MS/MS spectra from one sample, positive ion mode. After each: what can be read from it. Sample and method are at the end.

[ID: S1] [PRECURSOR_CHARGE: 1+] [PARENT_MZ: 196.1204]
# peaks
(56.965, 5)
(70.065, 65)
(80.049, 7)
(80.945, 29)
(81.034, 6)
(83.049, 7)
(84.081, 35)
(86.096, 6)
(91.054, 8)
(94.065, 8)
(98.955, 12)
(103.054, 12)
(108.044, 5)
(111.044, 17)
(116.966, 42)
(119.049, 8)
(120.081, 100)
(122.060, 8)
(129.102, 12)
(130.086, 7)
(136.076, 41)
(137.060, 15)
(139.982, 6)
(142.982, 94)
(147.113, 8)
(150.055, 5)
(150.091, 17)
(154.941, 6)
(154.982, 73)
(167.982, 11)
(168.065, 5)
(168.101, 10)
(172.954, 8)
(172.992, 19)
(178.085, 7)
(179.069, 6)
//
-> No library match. No formula scored well. Low-mass fragments fit 150.091 C9H12NO+, 137.060 C8H9O2+, 136.076 C8H10NO+, 130.086 C6H12NO2+, 129.102 C6H13N2O+, 122.060 C7H8NO+, 120.081 C8H10N+, 86.096 C5H12N+. Often a marker: 136.076 (tyrosine immonium), 120.081 (phenylalanine immonium); isomers are possible. Retention time: 114 s.

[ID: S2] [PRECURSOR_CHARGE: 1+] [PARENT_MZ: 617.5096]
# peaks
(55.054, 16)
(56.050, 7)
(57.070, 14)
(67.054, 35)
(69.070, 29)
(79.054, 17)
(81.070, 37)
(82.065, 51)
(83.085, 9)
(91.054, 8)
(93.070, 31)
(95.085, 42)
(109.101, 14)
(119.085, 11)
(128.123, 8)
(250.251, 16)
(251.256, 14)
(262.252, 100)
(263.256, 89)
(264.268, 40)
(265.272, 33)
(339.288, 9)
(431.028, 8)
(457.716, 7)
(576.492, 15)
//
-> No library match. No formula scored well. Low-mass fragments fit 119.085 C9H11+, 109.101 C8H13+, 95.085 C7H11+, 93.070 C7H9+, 91.054 C7H7+, 83.085 C6H11+, 82.065 C5H8N+, 81.070 C6H9+, 79.054 C6H7+, 69.070 C5H9+, 67.054 C5H7+, 57.070 C4H9+, 56.050 C3H6N+, 55.054 C4H7+. Retention time: 278 s.

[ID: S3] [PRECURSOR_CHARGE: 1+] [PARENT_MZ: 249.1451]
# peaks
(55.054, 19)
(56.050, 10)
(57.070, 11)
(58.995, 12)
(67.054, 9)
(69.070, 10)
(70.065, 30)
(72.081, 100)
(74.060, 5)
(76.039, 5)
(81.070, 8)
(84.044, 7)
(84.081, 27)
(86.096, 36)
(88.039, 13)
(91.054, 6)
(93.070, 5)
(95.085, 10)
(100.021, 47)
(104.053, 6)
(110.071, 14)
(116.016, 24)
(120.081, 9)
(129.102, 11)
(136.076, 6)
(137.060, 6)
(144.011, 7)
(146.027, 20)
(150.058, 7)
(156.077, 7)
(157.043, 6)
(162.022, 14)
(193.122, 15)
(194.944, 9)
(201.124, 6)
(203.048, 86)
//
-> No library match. No formula scored well. Low-mass fragments fit 129.102 C6H13N2O+, 110.071 C5H8N3+, 95.085 C7H11+, 93.070 C7H9+, 88.039 C3H6NO2+, 86.096 C5H12N+, 84.081 C5H10N+, 84.044 C4H6NO+, 81.070 C6H9+, 76.039 C2H6NO2+, 72.081 C4H10N+, 70.065 C4H8N+, 69.070 C5H9+, 67.054 C5H7+, 57.070 C4H9+, 56.050 C3H6N+, 55.054 C4H7+. Often a marker: 86.096 (leucine or isoleucine immonium), 84.081 (lysine or pipecolate immonium), 70.065 (proline immonium); isomers are possible. Retention time: 128 s.

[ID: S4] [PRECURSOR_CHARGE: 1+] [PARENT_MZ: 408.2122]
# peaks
(56.050, 5) C3H6N+
(69.070, 5) C5H9+
(70.065, 36) C4H8N+
(72.081, 7) C4H10N+
(74.060, 5) C3H8NO+
(84.044, 21) C4H6NO+
(84.081, 9) C5H10N+
(86.096, 100) C5H12N+
(87.100, 3)
(91.054, 6) C7H7+
(102.055, 10) C4H8NO2+
(103.054, 3)
(110.071, 4)
(119.049, 5) C8H7O+
(120.081, 96) C8H10N+
(121.084, 8)
(129.066, 3)
(129.102, 6) C6H13N2O+
(130.086, 3)
(132.102, 9) C6H14NO2+
(136.075, 61) C8H10NO+
(166.086, 11) C9H12NO2+
(183.149, 3)
(186.091, 5) C12H12NO+
(197.128, 6) C10H17N2O2+
(215.139, 12) C10H19N2O3+
(217.134, 2)
(231.113, 4) C13H15N2O2+
(243.133, 12) C11H19N2O4+
(249.123, 13) C13H17N2O3+
(249.159, 35) C14H21N2O2+
(277.117, 14) C14H17N2O4+
(277.153, 12) C15H21N2O3+
(295.164, 2)
(357.730, 6)
//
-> Likely formula C20H29N3O6 ([M+H]+, ion C20H30N3O6+). Retention time: 144 s.
Candidates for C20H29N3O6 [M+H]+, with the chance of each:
Glu-Leu-Phe, CC(C)CC(NC(=O)C(N)CCC(=O)O)C(=O)NC(Cc1ccccc1)C(=O)O, p=0.08
Glu-Ile-Phe, CCC(C)C(NC(=O)C(N)CCC(=O)O)C(=O)NC(Cc1ccccc1)C(=O)O, p=0.03
other, p=0.89

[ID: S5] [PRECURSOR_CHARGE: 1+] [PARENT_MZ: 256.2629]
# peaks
(55.054, 6) C4H7+
(57.070, 11) C4H9+
(67.054, 2) C5H7+
(68.050, 2) C4H6N+
(69.070, 3) C5H9+
(70.065, 7) C4H8N+
(71.085, 3) C5H11+
(72.081, 3) C4H10N+
(74.060, 2) C3H8NO+
(81.070, 3) C6H9+
(83.086, 2) C6H11+
(86.097, 2) C5H12N+
(88.075, 11) C4H10NO+
(95.085, 2) C7H11+
(97.101, 2) C7H13+
(102.091, 2) C5H12NO+
(110.071, 2)
(111.092, 3)
(122.961, 4)
(130.160, 3) C8H20N+
(133.086, 2)
(145.977, 2)
(146.979, 2)
(163.988, 7)
(167.072, 2)
(182.096, 10)
(187.004, 8)
(210.092, 2)
(211.144, 2)
(215.035, 9)
(222.768, 2)
(228.103, 3)
(233.046, 2)
(240.808, 2)
(256.263, 100) C16H34NO+ (precursor)
//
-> Likely formula C16H33NO ([M+H]+, ion C16H34NO+). Retention time: 258 s.
Candidates, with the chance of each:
Palmitamide, CCCCCCCCCCCCCCCC(N)=O as [M+H]+, p=0.06
Lauryldiethanolamine, CCCCCCCCCCCCN(CCO)CCO as [M+H-H2O]+, p=0.04
other, p=0.90

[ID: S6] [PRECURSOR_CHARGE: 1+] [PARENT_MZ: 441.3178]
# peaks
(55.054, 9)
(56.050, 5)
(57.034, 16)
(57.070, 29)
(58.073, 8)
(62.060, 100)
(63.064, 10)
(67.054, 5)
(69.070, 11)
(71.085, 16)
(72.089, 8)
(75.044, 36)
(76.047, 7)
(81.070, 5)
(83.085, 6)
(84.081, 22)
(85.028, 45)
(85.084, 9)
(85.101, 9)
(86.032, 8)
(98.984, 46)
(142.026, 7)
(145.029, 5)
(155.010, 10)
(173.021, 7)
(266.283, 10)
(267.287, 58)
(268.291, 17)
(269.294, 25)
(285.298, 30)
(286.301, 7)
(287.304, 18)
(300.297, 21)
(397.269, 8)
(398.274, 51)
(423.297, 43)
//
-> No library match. No formula scored well. Low-mass fragments fit 85.101 C6H13+, 85.028 C4H5O2+, 84.081 C5H10N+, 83.085 C6H11+, 81.070 C6H9+, 75.044 C3H7O2+, 71.085 C5H11+, 69.070 C5H9+, 67.054 C5H7+, 62.060 C2H8NO+, 57.070 C4H9+, 57.034 C3H5O+, 56.050 C3H6N+, 55.054 C4H7+. Often a marker: 84.081 (lysine or pipecolate immonium); isomers are possible. Retention time: 182 s.

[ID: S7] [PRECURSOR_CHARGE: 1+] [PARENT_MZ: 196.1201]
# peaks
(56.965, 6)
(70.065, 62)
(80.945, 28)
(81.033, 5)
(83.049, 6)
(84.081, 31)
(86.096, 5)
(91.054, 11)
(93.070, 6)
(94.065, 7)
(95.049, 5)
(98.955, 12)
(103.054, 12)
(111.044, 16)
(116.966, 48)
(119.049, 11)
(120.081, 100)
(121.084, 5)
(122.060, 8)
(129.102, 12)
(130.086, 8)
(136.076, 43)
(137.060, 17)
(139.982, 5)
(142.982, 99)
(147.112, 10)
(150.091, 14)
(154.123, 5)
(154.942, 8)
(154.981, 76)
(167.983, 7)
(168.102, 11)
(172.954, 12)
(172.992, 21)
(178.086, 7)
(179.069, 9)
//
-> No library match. No formula scored well. Low-mass fragments fit 154.123 C9H16NO+, 150.091 C9H12NO+, 137.060 C8H9O2+, 136.076 C8H10NO+, 130.086 C6H12NO2+, 129.102 C6H13N2O+, 122.060 C7H8NO+, 120.081 C8H10N+. Often a marker: 136.076 (tyrosine immonium), 120.081 (phenylalanine immonium); isomers are possible. Retention time: 93 s.

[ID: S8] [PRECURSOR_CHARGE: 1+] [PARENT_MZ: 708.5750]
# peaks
(55.054, 5) C4H7+
(56.050, 8) C3H6N+
(57.070, 4)
(67.054, 7) C5H7+
(69.070, 6) C5H9+
(79.054, 3)
(81.070, 6) C6H9+
(82.065, 3)
(83.085, 4)
(93.070, 3)
(95.085, 5) C7H11+
(97.101, 2)
(107.085, 2)
(109.101, 2)
(252.268, 10) C17H34N+
(264.268, 8) C18H34N+
(282.279, 100) C18H36NO+
(300.289, 29) C18H38NO2+
//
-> A weak lead: HexCer 36:2;O2, C42H79NO8, [M+H-H2O]+. Retention time: 171 s.

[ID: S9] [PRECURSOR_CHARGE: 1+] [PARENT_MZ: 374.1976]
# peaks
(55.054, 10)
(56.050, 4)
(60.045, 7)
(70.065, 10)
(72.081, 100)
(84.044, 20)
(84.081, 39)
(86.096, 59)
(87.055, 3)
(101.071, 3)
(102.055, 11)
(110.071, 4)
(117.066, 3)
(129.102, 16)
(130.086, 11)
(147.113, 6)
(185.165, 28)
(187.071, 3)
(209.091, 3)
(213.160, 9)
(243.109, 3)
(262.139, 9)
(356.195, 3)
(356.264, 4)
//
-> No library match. No formula scored well. Low-mass fragments fit 147.113 C6H15N2O2+, 130.086 C6H12NO2+, 129.102 C6H13N2O+, 102.055 C4H8NO2+, 86.096 C5H12N+, 84.081 C5H10N+, 84.044 C4H6NO+, 72.081 C4H10N+, 70.065 C4H8N+, 60.045 C2H6NO+, 55.054 C4H7+. Often a marker: 86.096 (leucine or isoleucine immonium), 84.081 (lysine or pipecolate immonium), 84.044 (glutamate or glutamine fragment); isomers are possible. Retention time: 77 s.

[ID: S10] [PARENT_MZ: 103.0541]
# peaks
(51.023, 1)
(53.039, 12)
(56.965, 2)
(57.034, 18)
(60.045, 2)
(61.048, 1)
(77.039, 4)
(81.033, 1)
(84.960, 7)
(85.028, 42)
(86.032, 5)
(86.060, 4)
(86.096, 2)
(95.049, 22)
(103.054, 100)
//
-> Composition C8H7+; not identified further. Retention time: 46 s.

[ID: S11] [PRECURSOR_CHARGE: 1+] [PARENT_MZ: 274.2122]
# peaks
(56.050, 3)
(70.065, 5) C4H8N+
(72.081, 10) C4H10N+
(84.044, 3)
(84.081, 100) C5H10N+
(86.096, 26) C5H12N+
(101.107, 2)
(115.086, 2)
(129.102, 21) C6H13N2O+
(146.117, 2)
(157.133, 5) C8H17N2O+
(161.092, 4) C6H13N2O3+
(185.128, 5) C9H17N2O2+ (loss of C4H11NO)
(257.186, 7) C13H25N2O3+ (loss of NH3)
(274.212, 24) C13H28N3O3+ (precursor)
//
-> [M+H]+ of C13H27N3O3; a weak lead is 6-amino-2-[[(2S)-2-aminoheptanoyl]amino]hexanoic acid, CCCCCC(N)C(=O)NC(CCCCN)C(=O)O or something close to it. Likely class: Carboxylic acids and derivatives. Retention time: 73 s.

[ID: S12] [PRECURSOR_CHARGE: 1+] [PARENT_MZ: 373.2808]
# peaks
(55.054, 2)
(56.050, 4) C3H6N+
(60.045, 6) C2H6NO+
(69.070, 2)
(70.065, 26) C4H8N+
(72.081, 16) C4H10N+
(74.060, 3)
(84.044, 9) C4H6NO+
(84.081, 100) C5H10N+
(86.096, 44) C5H12N+
(101.107, 4) C5H13N2+
(102.055, 3)
(110.071, 4)
(112.087, 2)
(116.070, 2)
(120.081, 4)
(129.102, 63) C6H13N2O+
(130.050, 6) C5H8NO3+
(147.076, 5) C5H11N2O3+
(197.165, 5) C11H21N2O+
(199.180, 2)
(224.175, 2)
(242.186, 7) C12H24N3O2+
(245.186, 3)
(373.280, 33) C18H37N4O4+ (precursor)
//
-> [M+H]+ of C18H36N4O4; a weak lead is Lys-Ile-Leu, CCC(C)C(NC(=O)C(N)CCCCN)C(=O)NC(CC(C)C)C(=O)O or something close to it. Retention time: 138 s.

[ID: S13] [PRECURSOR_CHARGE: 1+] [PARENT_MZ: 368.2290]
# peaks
(55.054, 3)
(56.050, 3)
(60.045, 2)
(70.065, 15) C4H8N+
(72.081, 20) C4H10N+
(74.060, 2)
(83.060, 5) C4H7N2+
(84.044, 5) C4H6NO+
(84.081, 11) C5H10N+
(86.096, 12) C5H12N+
(93.045, 3)
(95.060, 4)
(110.071, 100) C5H8N3+
(120.081, 6) C8H10N+
(129.102, 6) C6H13N2O+
(130.086, 2)
(136.075, 2)
(138.066, 3)
(156.076, 4) C6H10N3O2+
(164.118, 7) C9H14N3+
(166.061, 17) C7H8N3O2+
(176.118, 2)
(178.134, 2)
(209.139, 6) C10H17N4O+
(220.108, 13) C11H14N3O2+
(223.155, 4) C11H19N4O+
(237.134, 35) C11H17N4O2+
(251.150, 5) C12H19N4O2+
(269.160, 18) C12H21N4O3+ (loss of C5H9NO)
(350.218, 3)
(368.229, 20) C17H30N5O4+ (precursor)
//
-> [M+H]+ of C17H29N5O4; a weak lead is CC(C)CC(NC(=O)C(Cc1cnc[nH]1)NC(=O)C(N)C(C)C)C(=O)O or something close to it. Retention time: 136 s.
Candidates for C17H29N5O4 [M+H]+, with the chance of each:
CCC(C)C(NC(=O)C(Cc1cnc[nH]1)NC(=O)C(N)C(C)C)C(=O)O, p=0.12
CC(C)CC(NC(=O)C(Cc1cnc[nH]1)NC(=O)C(N)C(C)C)C(=O)O, p=0.12
other, p=0.76

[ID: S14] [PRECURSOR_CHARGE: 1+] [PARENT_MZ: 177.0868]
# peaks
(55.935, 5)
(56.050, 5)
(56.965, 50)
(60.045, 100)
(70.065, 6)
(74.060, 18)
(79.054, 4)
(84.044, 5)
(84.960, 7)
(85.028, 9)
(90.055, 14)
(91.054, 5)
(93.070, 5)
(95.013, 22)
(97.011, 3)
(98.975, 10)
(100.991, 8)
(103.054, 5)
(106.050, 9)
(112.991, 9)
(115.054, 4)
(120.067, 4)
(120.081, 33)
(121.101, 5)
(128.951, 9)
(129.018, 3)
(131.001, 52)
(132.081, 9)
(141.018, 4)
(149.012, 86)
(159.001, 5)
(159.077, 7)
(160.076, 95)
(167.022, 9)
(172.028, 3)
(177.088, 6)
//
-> Likely formula C6H12N2O4 ([M+H]+, ion C6H13N2O4+). Some main peaks are unassigned, so the spectrum may be mixed. Retention time: 39 s.

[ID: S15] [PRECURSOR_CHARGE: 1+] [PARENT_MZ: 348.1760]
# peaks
(56.050, 4)
(60.045, 56) C2H6NO+
(62.060, 3)
(70.029, 4) C3H4NO+
(70.065, 8) C4H8N+
(72.081, 6) C4H10N+
(74.060, 5) C3H8NO+
(84.044, 31) C4H6NO+
(85.028, 8) C4H5O2+
(86.096, 40) C5H12N+
(87.055, 15) C3H7N2O+
(88.039, 3)
(98.060, 16) C5H8NO+
(102.055, 28) C4H8NO2+
(105.065, 5) C3H9N2O2+
(126.055, 63) C6H8NO2+
(129.065, 2)
(132.102, 20) C6H14NO2+
(136.062, 7)
(143.081, 2)
(144.065, 15) C6H10NO3+
(153.066, 3)
(154.050, 24) C7H8NO3+
(162.076, 3)
(171.076, 23) C7H11N2O3+
(172.060, 4)
(189.087, 79) C7H13N2O4+
(197.128, 6) C10H17N2O2+
(199.072, 4)
(217.082, 100) C8H13N2O5+
(243.134, 9) C11H19N2O4+
(261.144, 2)
(330.166, 5) C14H24N3O6+ (loss of H2O)
(348.176, 5) C14H26N3O7+ (precursor)
//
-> [M+H]+ of C14H25N3O7; a weak lead is Ser-Glu-Ile, CCC(C)C(NC(=O)C(CCC(=O)O)NC(=O)C(N)CO)C(=O)O or something close to it. Retention time: 108 s.
Candidates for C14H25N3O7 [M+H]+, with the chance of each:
Ser-Glu-Leu, CC(C)CC(NC(=O)C(CCC(=O)O)NC(=O)C(N)CO)C(=O)O, p=0.24
Ser-Glu-Ile, CCC(C)C(NC(=O)C(CCC(=O)O)NC(=O)C(N)CO)C(=O)O, p=0.07
other, p=0.69

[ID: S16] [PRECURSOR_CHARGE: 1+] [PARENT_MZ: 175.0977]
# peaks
(54.034, 29) C3H4N+
(56.050, 15) C3H6N+
(60.045, 16)
(67.054, 7) C5H7+
(68.050, 35) C4H6N+
(69.045, 13) C3H5N2+
(80.049, 6) C5H6N+ (loss of C4H5N3)
(81.045, 19) C4H5N2+ (loss of C5H6N2)
(82.065, 11) C5H8N+ (loss of C4H3N3)
(83.060, 13) C4H7N2+ (loss of C5H4N2)
(93.045, 6) C5H5N2+ (loss of C4H6N2)
(94.065, 14) C6H8N+ (loss of C3H3N3)
(95.060, 69) C5H7N2+ (loss of C4H4N2)
(96.068, 16)
(97.076, 17) C5H9N2+ (loss of C4H2N2)
(107.060, 18) C6H7N2+ (loss of C3H4N2)
(108.056, 18) C5H6N3+ (loss of C4H5N)
(109.076, 43) C6H9N2+ (loss of C3H2N2)
(110.071, 7) C5H8N3+ (loss of C4H3N)
(110.084, 7)
(111.092, 13)
(119.060, 19) C7H7N2+ (loss of C2H4N2)
(120.055, 7) C6H6N3+ (loss of C3H5N)
(121.076, 10) C7H9N2+ (loss of C2H2N2)
(122.071, 51) C6H8N3+ (loss of C3H3N)
(133.076, 14) C8H9N2+ (loss of CH2N2)
(134.071, 29) C7H8N3+ (loss of C2H3N)
(135.066, 20) C6H7N4+ (loss of C3H4)
(135.092, 17) C8H11N2+ (loss of CN2)
(136.050, 16)
(136.087, 100) C7H10N3+ (loss of C2HN)
(137.095, 44)
(145.028, 7)
(150.066, 6)
(150.102, 29)
(160.087, 28)
//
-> Composition C9H11N4+; not identified further. This scan alone may not settle the call. Retention time: 283 s.

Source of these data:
Source: Mus musculus
MS platform: Q Exactive
Sample: method: C8 reverse phase, positive ESI, Q Exactive Plus, ddMS2; material: stomach tissue; health: Chagas disease (infected); time: 89 days; stomach position: middle
Title: Mice GIMap Stomach Positive
MassIVE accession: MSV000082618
